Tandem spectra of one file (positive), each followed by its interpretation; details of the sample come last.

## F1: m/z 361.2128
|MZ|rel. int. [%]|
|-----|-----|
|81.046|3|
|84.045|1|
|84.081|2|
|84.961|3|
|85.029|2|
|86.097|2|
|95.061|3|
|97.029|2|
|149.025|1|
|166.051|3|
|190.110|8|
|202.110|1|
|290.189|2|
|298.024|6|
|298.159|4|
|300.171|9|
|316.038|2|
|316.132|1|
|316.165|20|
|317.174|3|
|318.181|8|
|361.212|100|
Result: Fragments with one fitting formula: 97.029 C5H5O2+, 95.061 C5H7N2+, 86.097 C5H12N+, 85.029 C4H5O2+, 84.081 C5H10N+, 84.045 C4H6NO+, 81.046 C4H5N2+. Tentative formulas, best first: C20H29N2O4+ (score 0.25, explains 65%). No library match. Retention time: 2.5 min.

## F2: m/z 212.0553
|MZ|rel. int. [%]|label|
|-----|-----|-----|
|81.070|12|C6H9+|
|84.961|8||
|88.076|18||
|88.953|12||
|93.071|7|C7H9+|
|95.049|25|C6H7O+|
|95.086|9||
|107.087|7||
|109.101|11||
|110.060|47|C6H8NO+|
|122.062|18||
|123.044|15|C7H7O2+|
|133.102|5||
|135.119|14||
|138.055|20|C7H8NO2+|
|147.992|7||
|151.029|7||
|166.050|100|C8H8NO3+|
|167.054|12||
|186.092|19||
|194.045|85|C9H8NO4+|
|195.051|9||
Result: [M+H]+ of C9H9NO5; best candidate, uncertain: DIMBOA, COc1ccc2c(c1)OC(O)C(=O)N2O. Confidence 0.67. Retention time: 2.7 min.
Structure candidates for C9H9NO5 [M+H]+, most likely first: 67% DIMBOA, COc1ccc2c(c1)OC(O)C(=O)N2O; 5% N-hydroxy-N-(2-hydroxy-4-methoxyphenyl)-2-oxoacetamide, COc1ccc(N(O)C(=O)C=O)c(O)c1; 4% 4-hydroxy-7-methoxy-4-oxido-1,4-benzoxazin-4-ium-2-ol, COc1ccc2c(c1)OC(O)=C[N+]2([O-])O; 24% other

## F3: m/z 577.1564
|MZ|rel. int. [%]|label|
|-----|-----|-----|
|85.029|33|C4H5O2+|
|271.060|85|C15H11O5+|
|295.059|92|C17H11O5+|
|299.054|80|C16H11O6+|
|307.059|80|C18H11O5+|
|325.070|96|C18H13O6+|
|337.070|73|C19H13O6+|
|349.071|58|C20H13O6+|
|363.087|33|C21H15O6+|
|367.081|39|C20H15O7+|
|379.080|45|C21H15O7+|
|391.081|79||
|395.076|75|C21H15O8+|
|409.092|100|C22H17O8+|
|413.087|86|C21H17O9+|
|421.091|36||
|427.103|33|C22H19O9+|
|431.097|58|C21H19O10+|
|439.102|50|C23H19O9+|
|457.113|39|C23H21O10+|
|481.113|63|C25H21O10+|
|541.134|34|C27H25O12+|
Result: C27H29O14+; most likely C27H28O14 as [M+H]+. No structure assigned. Confidence 0.81. Retention time: 2.7 min.

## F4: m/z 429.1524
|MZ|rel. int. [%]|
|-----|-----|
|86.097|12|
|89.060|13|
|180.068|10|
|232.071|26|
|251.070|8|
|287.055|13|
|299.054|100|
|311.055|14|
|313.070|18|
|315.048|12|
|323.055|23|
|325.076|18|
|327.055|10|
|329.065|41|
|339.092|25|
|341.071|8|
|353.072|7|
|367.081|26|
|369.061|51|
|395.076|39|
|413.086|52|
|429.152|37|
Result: Fragments with one fitting formula: 89.060 C4H9O2+, 86.097 C5H12N+. Formula: undetermined. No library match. Retention time: 2.8 min.

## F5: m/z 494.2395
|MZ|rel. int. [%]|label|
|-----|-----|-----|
|93.034|11|C6H5O+|
|106.041|6||
|121.065|13|C8H9O+|
|125.060|5|C7H9O2+|
|149.060|34|C9H9O2+|
|150.065|3||
|153.091|11|C9H13O2+|
|177.055|31|C10H9O3+|
|178.062|5||
|181.086|29|C10H13O3+|
|182.090|4||
|191.070|3||
|192.077|4||
|209.081|100|C11H13O4+|
|210.084|12||
|315.049|3||
|316.060|4||
|331.081|53||
|332.084|58||
|333.087|12||
Result: C25H36NO9+; most likely C25H32O9 as [M+NH4]+. No structure assigned. This scan alone may not settle the call. Confidence 0.87. Retention time: 2.8 min.
Structure candidates for C25H32O9 [M+NH4]+, most likely first: 10% COc1cc(C(OC(C)=O)C(C)Oc2c(OC)cc(C=CCO)cc2OC)cc(OC)c1OC; 90% other

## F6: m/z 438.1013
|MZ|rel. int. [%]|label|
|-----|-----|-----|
|81.034|5|C5H5O+|
|83.086|6|C6H11+|
|89.060|6|C4H9O2+|
|110.061|7||
|138.057|28||
|140.069|5|C5H11NNaO2+|
|141.054|19|C7H9O3+|
|155.033|7|C7H7O4+|
|166.052|10||
|167.055|5||
|169.047|100|C6H10NaO4+|
|170.052|8||
|184.076|18|C12H10NO+|
|185.045|23|C8H9O5+|
|193.123|31|C12H17O2+|
|194.047|18||
|197.045|6|C9H9O5+|
|213.040|8|C9H9O6+|
|223.063|7||
|225.152|25||
|407.083|52|C16H18NNaO10+•|
|408.092|18|C16H19NNaO10+|
Result: C17H21NNaO11+; most likely C17H21NO11 as [M+Na]+. No structure assigned. This ion alone may not settle the call. Confidence 0.79. Retention time: 2.8 min.

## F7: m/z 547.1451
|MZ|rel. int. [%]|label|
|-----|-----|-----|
|117.092|26||
|295.059|58|C17H11O5+|
|307.060|51|C18H11O5+|
|325.070|63|C18H13O6+|
|337.070|59|C19H13O6+|
|349.071|64|C20H13O6+|
|350.081|20|C20H14O6+•|
|351.092|19|C13H19O11+|
|367.088|22|C13H19O12+|
|379.082|100|C21H15O7+|
|380.092|20||
|391.082|49||
|393.104|23|C15H21O12+|
|397.092|32|C21H17O8+|
|403.090|24||
|409.100|26|C15H21O13+|
|421.091|48|C23H17O8+|
|439.103|44|C23H19O9+|
|475.111|29||
|493.112|44|C26H21O10+|
|511.123|62|C26H23O11+|
|529.133|45|C26H25O12+|
Result: C26H27O13+; most likely C26H26O13 as [M+H]+. No structure assigned. Likely class: Flavonoids. Confidence 0.78. Retention time: 2.8 min.

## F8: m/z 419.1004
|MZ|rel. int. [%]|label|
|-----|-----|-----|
|121.066|6||
|138.057|7||
|166.050|21||
|249.148|33||
|287.025|4||
|287.055|100|C15H11O6+|
|288.058|17||
|305.143|3||
|331.030|5||
|376.267|6||
Result: Tentative composition C20H19O10+. This scan alone may not settle the call. Confidence 0.84. Retention time: 2.9 min.

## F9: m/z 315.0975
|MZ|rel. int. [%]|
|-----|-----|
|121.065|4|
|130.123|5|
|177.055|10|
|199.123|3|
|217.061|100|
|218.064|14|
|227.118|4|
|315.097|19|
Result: Tentative formulas, best first: C16H15N2O5+ (score 0.88, explains 73%). Top candidate: [M+H]+ of C16H14N2O5. Assuming C16H15N2O5+: assigned ions: 217.061 C11H9N2O3+, 177.055 C10H9O3+. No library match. Retention time: 3.0 min.

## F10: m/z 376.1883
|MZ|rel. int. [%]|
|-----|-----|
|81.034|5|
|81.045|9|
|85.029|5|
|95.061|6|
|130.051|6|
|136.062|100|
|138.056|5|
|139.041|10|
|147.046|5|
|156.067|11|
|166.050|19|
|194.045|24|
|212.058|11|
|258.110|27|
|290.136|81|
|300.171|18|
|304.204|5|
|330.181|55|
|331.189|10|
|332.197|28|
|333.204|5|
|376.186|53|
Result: Neutral losses: CO2 to 332.197. Fragments with one fitting formula: 130.051 C5H8NO3+, 95.061 C5H7N2+, 81.045 C4H5N2+. Formula: undetermined. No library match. Retention time: 3.0 min.

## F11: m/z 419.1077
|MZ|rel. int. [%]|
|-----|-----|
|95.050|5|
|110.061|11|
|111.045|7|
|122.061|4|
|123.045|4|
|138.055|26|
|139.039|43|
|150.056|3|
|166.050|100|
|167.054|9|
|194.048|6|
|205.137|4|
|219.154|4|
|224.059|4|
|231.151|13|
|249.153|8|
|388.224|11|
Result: Tentative formulas, best first: C20H20FN2O5S+ (score 0.11, explains 89%). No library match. Retention time: 3.1 min.

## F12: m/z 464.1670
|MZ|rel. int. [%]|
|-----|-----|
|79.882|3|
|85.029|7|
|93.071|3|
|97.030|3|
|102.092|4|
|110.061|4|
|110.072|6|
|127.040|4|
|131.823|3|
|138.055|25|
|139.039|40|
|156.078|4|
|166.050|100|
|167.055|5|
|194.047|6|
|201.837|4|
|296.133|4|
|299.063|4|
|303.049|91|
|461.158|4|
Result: Fragments with one fitting formula: 85.029 C4H5O2+. Tentative formulas, best first: C19H31NO10P+ (score 0.35, explains 84%); C21H26N3O9+ (score 0.30, explains 85%). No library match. Retention time: 3.1 min.

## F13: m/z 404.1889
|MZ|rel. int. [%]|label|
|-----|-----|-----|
|93.070|6|C7H9+|
|95.051|5||
|95.086|6|C7H11+|
|97.102|6|C7H13+|
|119.087|6||
|121.066|19||
|133.087|6|C6H13O3+|
|136.062|41||
|166.052|10||
|184.790|5||
|250.943|6||
|299.143|19||
|315.125|11|C18H19O5+|
|333.133|100|C18H21O6+|
|334.142|30|C18H22O6+•|
|351.106|5||
|351.149|26||
|372.207|11||
Result: C18H30NO9+; most likely C18H26O9 as [M+NH4]+. No structure assigned. This scan alone may not settle the call. Confidence 0.79. Retention time: 3.1 min.
Structure candidates for C18H26O9 [M+NH4]+, most likely first: 13% O=C(O)CCC1(CCC(=O)O)CCCC(CCC(=O)O)(CCC(=O)O)C1=O; 4% O=C(O)CCC1(CCC(=O)O)CCCC2(CCC(=O)O)CCC(=O)OC12O; 4% O=C(O)CC(CCCC1=CCC(CCCC(CC(=O)O)C(=O)O)O1)C(=O)O; 3% O=C(O)CCC1(CCC(=O)O)CCCC(=O)C1(CCC(=O)O)CCC(=O)O; 76% other

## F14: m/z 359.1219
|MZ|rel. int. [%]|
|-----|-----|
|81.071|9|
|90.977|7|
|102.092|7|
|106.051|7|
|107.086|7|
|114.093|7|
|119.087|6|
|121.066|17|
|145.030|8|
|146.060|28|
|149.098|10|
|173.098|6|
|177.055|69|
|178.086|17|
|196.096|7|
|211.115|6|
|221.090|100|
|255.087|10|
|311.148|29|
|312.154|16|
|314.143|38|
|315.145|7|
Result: Fragments with one fitting formula: 107.086 C8H11+, 106.051 C3H8NO3+, 102.092 C5H12NO+, 81.071 C6H9+. Formula: undetermined. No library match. Retention time: 3.1 min.

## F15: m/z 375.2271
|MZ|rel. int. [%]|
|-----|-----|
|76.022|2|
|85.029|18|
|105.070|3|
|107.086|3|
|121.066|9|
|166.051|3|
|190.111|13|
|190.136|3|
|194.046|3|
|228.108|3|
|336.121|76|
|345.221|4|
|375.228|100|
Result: Tentative composition C21H31N2O4+. This ion alone may not settle the call. Retention time: 3.1 min.

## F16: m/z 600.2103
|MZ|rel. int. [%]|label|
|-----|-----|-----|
|123.045|5|C7H7O2+|
|138.056|8||
|149.062|23||
|153.020|8||
|166.050|100|C8H8NO3+|
|177.058|24|C13H7N+•|
|181.089|29|C13H11N+•|
|182.096|7|C13H12N+|
|184.075|7|C12H10NO+|
|191.072|7||
|192.080|11|C14H10N+|
|194.048|19||
|209.081|60|C11H13O4+|
|210.091|31|C14H12NO+|
|221.058|11||
|258.079|8||
|261.725|6||
|286.074|7||
|301.075|6||
|329.067|42|C17H13O7+|
|331.086|10|C10H19O12+|
|359.089|34||
Result: Tentative composition C30H34NO12+. This scan alone may not settle the call. Confidence 0.83. Retention time: 3.2 min.

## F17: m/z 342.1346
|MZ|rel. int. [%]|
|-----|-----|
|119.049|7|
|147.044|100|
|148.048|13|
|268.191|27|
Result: Tentative formulas, best first: C17H22ClN3NaO+ (score 0.08, explains 71%). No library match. Retention time: 3.2 min.

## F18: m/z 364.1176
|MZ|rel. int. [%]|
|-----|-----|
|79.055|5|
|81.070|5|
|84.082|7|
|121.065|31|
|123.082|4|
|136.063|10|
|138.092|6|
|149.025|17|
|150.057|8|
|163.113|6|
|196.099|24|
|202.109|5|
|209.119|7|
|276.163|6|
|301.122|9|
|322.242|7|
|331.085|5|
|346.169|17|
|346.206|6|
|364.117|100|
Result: Fragments with one fitting formula: 163.113 C11H15O+, 138.092 C8H12NO+, 123.082 C8H11O+, 84.082 C5H10N+, 81.070 C6H9+, 79.055 C6H7+. Formula: undetermined. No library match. Retention time: 3.3 min.

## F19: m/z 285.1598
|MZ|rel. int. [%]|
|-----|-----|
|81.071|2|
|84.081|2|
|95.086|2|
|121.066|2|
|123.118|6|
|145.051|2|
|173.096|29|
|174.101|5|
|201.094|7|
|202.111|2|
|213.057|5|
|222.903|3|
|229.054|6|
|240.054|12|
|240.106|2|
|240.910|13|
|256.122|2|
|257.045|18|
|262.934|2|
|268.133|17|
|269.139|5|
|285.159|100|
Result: Tentative composition C17H21N2O2+. Retention time: 3.3 min.

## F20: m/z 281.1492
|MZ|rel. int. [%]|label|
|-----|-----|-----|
|81.071|6|C6H9+|
|95.086|6|C7H11+|
|110.061|8||
|116.107|100|C6H14NO+|
|117.111|7||
|138.055|26|C7H8NO2+|
|166.050|17|C8H8NO3+|
|207.076|12|C10H11N2O3+|
|208.137|7||
|216.953|3||
|234.965|7||
|263.143|18||
|281.148|3|C14H21N2O4+ (precursor)|
Result: C14H21N2O4+; most likely C14H20N2O4 as [M+H]+. No structure assigned. Confidence 0.86. Retention time: 3.4 min.

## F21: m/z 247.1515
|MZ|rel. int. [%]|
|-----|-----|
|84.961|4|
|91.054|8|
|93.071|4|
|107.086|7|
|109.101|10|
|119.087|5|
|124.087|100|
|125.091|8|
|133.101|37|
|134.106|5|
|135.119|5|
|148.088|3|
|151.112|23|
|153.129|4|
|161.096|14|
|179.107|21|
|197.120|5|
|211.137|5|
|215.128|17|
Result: Fragments with one fitting formula: 133.101 C10H13+, 109.101 C8H13+, 107.086 C8H11+, 91.054 C7H7+. Formula: undetermined. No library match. Retention time: 3.4 min.

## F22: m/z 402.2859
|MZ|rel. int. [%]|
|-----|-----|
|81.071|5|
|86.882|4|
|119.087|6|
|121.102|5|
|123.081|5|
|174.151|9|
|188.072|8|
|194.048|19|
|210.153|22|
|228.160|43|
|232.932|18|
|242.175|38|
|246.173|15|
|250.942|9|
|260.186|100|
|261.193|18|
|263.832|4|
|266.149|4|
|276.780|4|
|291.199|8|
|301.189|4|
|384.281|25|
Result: Fragments with one fitting formula: 123.081 C8H11O+, 121.102 C9H13+, 81.071 C6H9+. Tentative formulas, best first: C21H40NO6+ (score 0.30, explains 47%). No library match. Retention time: 3.5 min.

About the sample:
Organism or sample type: Zea mays
MS platform: Q-Exactive
Preparation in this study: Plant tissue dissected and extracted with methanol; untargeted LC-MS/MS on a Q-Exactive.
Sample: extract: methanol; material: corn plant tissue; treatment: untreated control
Title: Corn-Bacillus Interaction V
Repository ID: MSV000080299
